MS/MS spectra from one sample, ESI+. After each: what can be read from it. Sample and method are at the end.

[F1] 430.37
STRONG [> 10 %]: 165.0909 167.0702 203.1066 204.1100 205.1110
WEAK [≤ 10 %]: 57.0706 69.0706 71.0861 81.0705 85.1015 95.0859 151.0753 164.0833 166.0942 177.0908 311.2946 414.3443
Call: Small ions: 71.0861 C5H11+, 57.0706 C4H9+. Observed at 10.2 min.

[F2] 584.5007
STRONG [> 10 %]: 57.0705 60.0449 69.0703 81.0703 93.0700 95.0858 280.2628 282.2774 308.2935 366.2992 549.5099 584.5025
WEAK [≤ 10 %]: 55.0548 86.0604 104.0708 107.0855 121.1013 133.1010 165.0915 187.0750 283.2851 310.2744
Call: Small ions: 133.1010 C10H13+, 107.0855 C8H11+, 104.0708 C4H10NO2+, 95.0858 C7H11+, 93.0700 C7H9+, 86.0604 C4H8NO+, 81.0703 C6H9+, 69.0703 C5H9+, 60.0449 C2H6NO+, 57.0705 C4H9+, 55.0548 C4H7+. Observed at 10.3 min.

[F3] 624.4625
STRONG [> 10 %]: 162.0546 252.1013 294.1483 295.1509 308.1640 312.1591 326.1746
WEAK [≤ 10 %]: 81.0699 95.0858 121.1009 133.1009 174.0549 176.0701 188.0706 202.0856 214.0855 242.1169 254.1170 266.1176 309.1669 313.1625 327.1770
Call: Small ions: 95.0858 C7H11+. Observed at 10.3 min.

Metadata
Sample origin: Euphorbiaceae
Instrument: Q-Exactive Plus
Preparation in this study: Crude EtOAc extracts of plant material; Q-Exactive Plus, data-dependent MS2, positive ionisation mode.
This injection: method: Q-Exactive Plus, ddMS2, positive mode; extract: ethyl acetate; material: plant crude extract; setting: New Caledonia
Dataset: New Caledonian Euphorbiaceae part1
